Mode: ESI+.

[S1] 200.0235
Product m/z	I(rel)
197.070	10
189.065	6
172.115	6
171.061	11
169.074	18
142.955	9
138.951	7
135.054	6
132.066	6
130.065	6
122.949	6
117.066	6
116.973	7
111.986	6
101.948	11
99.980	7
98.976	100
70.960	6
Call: Unassigned. Retention 7.9 min.

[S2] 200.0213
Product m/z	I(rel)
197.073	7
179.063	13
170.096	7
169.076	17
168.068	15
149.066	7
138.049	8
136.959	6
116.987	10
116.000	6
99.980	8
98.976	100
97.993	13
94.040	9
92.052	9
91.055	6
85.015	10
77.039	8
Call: Tentative formulas, best first: C7H7ClN3O2+ 0.26. Retention 8.0 min.

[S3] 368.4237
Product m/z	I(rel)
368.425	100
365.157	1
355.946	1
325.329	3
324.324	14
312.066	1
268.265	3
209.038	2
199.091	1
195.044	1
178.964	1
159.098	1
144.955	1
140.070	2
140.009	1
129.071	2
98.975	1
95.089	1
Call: Low-mass fragments fit 129.071 C10H9+. Retention 8.0 min.

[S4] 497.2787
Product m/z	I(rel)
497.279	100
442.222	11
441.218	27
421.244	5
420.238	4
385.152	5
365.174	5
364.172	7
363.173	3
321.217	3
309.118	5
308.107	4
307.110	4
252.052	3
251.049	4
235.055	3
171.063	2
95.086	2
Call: Ion formula C28H43NaO4P+; adduct and structure open. This ion alone may not settle the call. Retention 8.2 min.

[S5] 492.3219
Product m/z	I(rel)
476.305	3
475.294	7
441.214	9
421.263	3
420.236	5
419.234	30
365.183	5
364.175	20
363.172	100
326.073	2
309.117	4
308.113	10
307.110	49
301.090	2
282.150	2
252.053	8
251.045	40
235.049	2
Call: Tentative formulas, best first: C30H42N3O3+ 0.55. Top candidate: [M+H]+ of C30H41N3O3. Assuming C30H42N3O3+: main product ions: 475.294 C30H39N2O3+, 419.234 C26H31N2O3+, 363.172 C22H23N2O3+, 307.110 C18H15N2O3+. Retention 8.3 min.

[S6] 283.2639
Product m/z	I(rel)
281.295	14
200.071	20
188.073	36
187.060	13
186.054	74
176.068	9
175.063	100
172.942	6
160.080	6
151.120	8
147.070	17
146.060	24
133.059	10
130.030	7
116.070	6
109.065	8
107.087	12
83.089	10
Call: Ion formula probably C18H35O2+. This scan alone may not settle the call. Much of the strong signal is not assigned to this ion. Retention 8.3 min.

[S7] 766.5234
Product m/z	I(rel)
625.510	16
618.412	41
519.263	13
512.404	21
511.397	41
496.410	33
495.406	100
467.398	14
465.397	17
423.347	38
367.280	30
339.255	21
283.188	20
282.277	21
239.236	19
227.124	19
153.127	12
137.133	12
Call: Losses from the precursor: C2H8NO4P to 625.510. Low-mass fragments fit 137.133 C10H17+. Retention 8.3 min.

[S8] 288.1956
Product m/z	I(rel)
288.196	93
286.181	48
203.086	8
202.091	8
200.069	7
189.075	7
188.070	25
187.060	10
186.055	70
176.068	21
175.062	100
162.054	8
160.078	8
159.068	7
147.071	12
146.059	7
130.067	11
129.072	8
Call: Ion formula C18H26NO2+; adduct and structure open. This scan alone may not settle the call. Retention 8.3 min.

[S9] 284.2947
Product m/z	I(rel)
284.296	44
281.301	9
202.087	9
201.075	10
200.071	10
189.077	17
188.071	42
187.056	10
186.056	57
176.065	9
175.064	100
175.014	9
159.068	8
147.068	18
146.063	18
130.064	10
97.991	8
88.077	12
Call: Ion formula probably C18H38NO+. Much of the strong signal is not assigned to this ion. Retention 8.4 min.

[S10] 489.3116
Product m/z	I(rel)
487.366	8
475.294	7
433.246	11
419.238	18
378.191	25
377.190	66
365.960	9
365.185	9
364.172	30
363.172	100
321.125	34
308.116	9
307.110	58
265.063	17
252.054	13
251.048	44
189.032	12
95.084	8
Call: Tentative formulas, best first: C29H46O4P+ 0.16; C31H41N2O3+ 0.10. Retention 8.4 min.

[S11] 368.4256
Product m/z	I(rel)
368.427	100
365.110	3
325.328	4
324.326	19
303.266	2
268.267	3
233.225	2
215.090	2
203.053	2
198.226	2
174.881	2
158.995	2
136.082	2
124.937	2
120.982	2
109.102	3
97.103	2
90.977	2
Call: Ion formula probably C25H54N+. Retention 8.6 min.

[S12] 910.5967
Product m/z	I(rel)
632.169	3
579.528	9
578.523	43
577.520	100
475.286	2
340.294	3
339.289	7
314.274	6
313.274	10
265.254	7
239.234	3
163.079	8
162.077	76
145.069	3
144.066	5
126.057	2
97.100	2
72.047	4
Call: Ion formula probably C46H89NO14P+. Retention 8.7 min.
Peaks:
  577.520 C37H69O4+
  339.289 C21H39O3+
  313.274 C19H37O3+
  265.254 C18H33O+
  162.077 C6H12NO4+
  144.066 C6H10NO3+

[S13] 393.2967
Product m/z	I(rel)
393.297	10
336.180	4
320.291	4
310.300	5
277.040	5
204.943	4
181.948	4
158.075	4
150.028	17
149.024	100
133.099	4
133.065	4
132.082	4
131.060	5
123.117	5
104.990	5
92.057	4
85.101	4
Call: Low-mass fragments fit 131.060 C8H7N2+, 123.117 C9H15+. Retention 9.0 min.

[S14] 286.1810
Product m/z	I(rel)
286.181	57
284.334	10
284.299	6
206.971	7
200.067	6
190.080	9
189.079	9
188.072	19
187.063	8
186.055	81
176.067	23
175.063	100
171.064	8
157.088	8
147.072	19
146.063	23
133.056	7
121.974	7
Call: Ion C18H24NO2+, likely [M+H]+ of C18H23NO2; structure open. Likely class: Quinolines and derivatives. Retention 9.1 min.
Peaks:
  286.181 C18H24NO2+ (precursor)
  188.072 C11H10NO2+
  186.055 C11H8NO2+
  175.063 C10H9NO2+•
Chance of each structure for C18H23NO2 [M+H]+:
  1-hydroxy-2-(non-1-en-1-yl)quinolin-4-one, CCCCCCCC=Cc1cc(=O)c2ccccc2n1O (10%)
  something else (90%)

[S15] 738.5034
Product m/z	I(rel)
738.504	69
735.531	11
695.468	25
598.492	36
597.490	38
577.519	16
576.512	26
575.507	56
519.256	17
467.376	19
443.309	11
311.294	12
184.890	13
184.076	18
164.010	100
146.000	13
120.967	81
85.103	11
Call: Ion formula probably C39H74NNaO8P+. Likely class: Glycerophospholipids. Retention 9.5 min.
Peaks:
  738.504 C39H74NNaO8P+ (precursor)
  695.468 C37H69NaO8P+
  598.492 C33H70NNaO4P+
  575.507 C37H67O4+
  311.294 C20H39O2+
  184.076 C12H10NO+
  164.010 C2H8NNaO4P+
  146.000 C4H5NO3P+

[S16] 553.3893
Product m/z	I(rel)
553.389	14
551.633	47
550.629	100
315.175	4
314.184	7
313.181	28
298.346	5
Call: Ion formula probably C30H58NaO5S+. Much of the strong signal is not assigned to this ion. Retention 10.1 min.

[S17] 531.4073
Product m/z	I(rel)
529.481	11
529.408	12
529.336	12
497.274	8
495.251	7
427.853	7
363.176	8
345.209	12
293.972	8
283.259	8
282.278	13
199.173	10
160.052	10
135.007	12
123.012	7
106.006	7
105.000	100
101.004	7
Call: Tentatively Didodecyl 3,3'-sulphinylbispropionate, CCCCCCCCCCCCOC(=O)CC[S+]([O-])CCC(=O)OCCCCCCCCCCCC or a related isomer (C30H58O5S, [M+H]+). Likely class: Carboxylic acids and derivatives. Retention 10.1 min.
Peaks:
  345.209 C18H33O4S+
  123.012 C3H7O3S+
  105.000 C3H5O2S+
Chance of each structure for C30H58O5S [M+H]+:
  Didodecyl 3,3'-sulphinylbispropionate, CCCCCCCCCCCCOC(=O)CC[S+]([O-])CCC(=O)OCCCCCCCCCCCC (68%)
  something else (32%)

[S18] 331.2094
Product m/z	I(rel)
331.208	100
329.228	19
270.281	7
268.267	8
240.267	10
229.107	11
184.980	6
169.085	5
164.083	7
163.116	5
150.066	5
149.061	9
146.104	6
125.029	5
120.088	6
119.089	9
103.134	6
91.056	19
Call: No confident match or formula. Retention 10.3 min.

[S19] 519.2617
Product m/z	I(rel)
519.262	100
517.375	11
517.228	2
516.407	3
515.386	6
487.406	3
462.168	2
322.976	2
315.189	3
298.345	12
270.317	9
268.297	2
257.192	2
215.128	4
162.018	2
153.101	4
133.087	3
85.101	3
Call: Low-mass fragments fit 133.087 C6H13O3+, 85.101 C6H13+. Often a marker: 133.087 (polyethylene glycol unit); isomers are possible. Retention 10.5 min.

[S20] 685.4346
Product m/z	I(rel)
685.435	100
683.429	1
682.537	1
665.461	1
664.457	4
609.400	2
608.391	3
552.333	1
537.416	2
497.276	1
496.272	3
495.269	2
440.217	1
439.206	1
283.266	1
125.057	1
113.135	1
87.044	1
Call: Ion formula probably C42H63NaO4P+. This ion alone may not settle the call. Retention 10.7 min.

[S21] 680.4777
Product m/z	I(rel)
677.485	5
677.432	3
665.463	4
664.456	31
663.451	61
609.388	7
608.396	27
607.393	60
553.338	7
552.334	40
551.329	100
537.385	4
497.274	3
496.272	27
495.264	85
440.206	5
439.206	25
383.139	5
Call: Likely Tris(2,4-di-tert-butylphenyl)phosphate, CC(C)(C)c1ccc(OP(=O)(Oc2ccc(C(C)(C)C)cc2C(C)(C)C)Oc2ccc(C(C)(C)C)cc2C(C)(C)C)c(C(C)(C)C)c1 (C42H63O4P, [M+NH4]+). Retention 10.8 min.
Peaks:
  663.451 C42H64O4P+
  607.393 C38H56O4P+
  551.329 C34H48O4P+
  496.272 C30H41O4P+•
  495.264 C30H40O4P+
  439.206 C26H32O4P+
  383.139 C22H24O4P+
Chance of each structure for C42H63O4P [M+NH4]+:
  Tris(2,4-di-tert-butylphenyl)phosphate, CC(C)(C)c1ccc(OP(=O)(Oc2ccc(C(C)(C)C)cc2C(C)(C)C)Oc2ccc(C(C)(C)C)cc2C(C)(C)C)c(C(C)(C)C)c1 (74%)
  something else (26%)

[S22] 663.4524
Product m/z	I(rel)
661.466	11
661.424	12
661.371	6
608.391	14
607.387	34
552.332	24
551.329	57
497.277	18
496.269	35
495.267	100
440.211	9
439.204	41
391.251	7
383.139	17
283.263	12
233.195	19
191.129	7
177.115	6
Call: Likely Tris(2,4-di-tert-butylphenyl)phosphate, CC(C)(C)c1ccc(OP(=O)(Oc2ccc(C(C)(C)C)cc2C(C)(C)C)Oc2ccc(C(C)(C)C)cc2C(C)(C)C)c(C(C)(C)C)c1 (C42H63O4P, [M+H]+). Likely class: Organic phosphoric acids and derivatives. Retention 10.8 min.
Peaks:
  551.329 C34H48O4P+
  495.267 C30H40O4P+
  439.204 C26H32O4P+
  383.139 C22H24O4P+
Chance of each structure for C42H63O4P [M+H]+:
  Tris(2,4-di-tert-butylphenyl)phosphate, CC(C)(C)c1ccc(OP(=O)(Oc2ccc(C(C)(C)C)cc2C(C)(C)C)Oc2ccc(C(C)(C)C)cc2C(C)(C)C)c(C(C)(C)C)c1 (80%)
  something else (20%)

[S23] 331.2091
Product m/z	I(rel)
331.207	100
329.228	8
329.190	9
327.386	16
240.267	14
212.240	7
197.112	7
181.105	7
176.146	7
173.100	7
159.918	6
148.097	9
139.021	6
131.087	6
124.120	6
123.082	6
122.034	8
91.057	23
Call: Low-mass fragments fit 131.087 C10H11+, 123.082 C8H11O+. Retention 11.2 min.

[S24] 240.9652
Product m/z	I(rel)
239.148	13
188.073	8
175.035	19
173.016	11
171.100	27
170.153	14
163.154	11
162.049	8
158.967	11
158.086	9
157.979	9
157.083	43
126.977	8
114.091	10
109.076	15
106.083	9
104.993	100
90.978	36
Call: Unknown. Retention 11.4 min.

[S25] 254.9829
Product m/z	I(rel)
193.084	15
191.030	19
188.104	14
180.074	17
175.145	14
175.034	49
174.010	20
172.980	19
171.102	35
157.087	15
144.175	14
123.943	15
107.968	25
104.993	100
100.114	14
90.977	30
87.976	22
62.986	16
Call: Not annotated. Retention 11.9 min.

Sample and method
Source: Pseudomonas aeruginosa
Mass spectrometer: maXis
Method: Bruker maXis LC-MS/MS
Strain: PA14
Study: MIMB Feature Based Molecular Networking for Metabolite Annotation Sample Data
Accession: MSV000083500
